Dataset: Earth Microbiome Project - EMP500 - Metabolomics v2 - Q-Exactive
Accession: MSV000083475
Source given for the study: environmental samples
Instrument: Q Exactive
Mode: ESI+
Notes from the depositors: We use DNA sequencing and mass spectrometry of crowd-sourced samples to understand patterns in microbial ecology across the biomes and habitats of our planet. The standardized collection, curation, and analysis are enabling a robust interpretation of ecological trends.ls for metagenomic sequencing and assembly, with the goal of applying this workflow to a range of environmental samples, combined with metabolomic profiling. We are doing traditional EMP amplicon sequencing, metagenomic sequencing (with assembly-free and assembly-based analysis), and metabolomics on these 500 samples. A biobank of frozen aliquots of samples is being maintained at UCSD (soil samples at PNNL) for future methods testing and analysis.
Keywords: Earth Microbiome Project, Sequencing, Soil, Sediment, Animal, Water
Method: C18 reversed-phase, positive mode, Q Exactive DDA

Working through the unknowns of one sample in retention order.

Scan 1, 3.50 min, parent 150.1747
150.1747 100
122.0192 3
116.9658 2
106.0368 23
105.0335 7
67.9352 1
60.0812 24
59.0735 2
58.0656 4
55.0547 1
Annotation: No confident formula. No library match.

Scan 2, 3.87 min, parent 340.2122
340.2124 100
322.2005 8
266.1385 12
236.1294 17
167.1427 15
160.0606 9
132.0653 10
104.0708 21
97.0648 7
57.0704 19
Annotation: C18H30NO5+; most likely C18H29NO5 as [M+H]+. No structure assigned. (p = 0.82).
Peaks: 57.0704: C4H9+; 97.0648: C6H9O+; 104.0708: C4H10NO2+; 132.0653: C5H10NO3+; 160.0606: C6H10NO4+; 167.1427: C11H19O+; 266.1385: C14H20NO4+; 322.2005: C18H28NO4+; 340.2124: precursor

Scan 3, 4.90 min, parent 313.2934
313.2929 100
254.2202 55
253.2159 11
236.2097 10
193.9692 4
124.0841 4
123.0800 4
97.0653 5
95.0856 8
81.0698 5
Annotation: Tentative composition C19H38NO2+. The selected precursor is its M+1 isotope peak.

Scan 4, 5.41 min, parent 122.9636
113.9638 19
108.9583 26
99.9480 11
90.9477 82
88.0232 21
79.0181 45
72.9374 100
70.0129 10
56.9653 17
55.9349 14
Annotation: Likely inorganic or metal-containing ion. (p = 0.80)

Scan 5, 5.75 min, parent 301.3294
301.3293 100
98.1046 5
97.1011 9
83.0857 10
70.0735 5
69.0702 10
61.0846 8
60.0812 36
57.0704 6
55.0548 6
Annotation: Fragments with one fitting formula: 97.1011 C7H13+, 83.0857 C6H11+, 69.0702 C5H9+, 60.0812 C3H10N+, 57.0704 C4H9+, 55.0548 C4H7+. No confident formula. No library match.
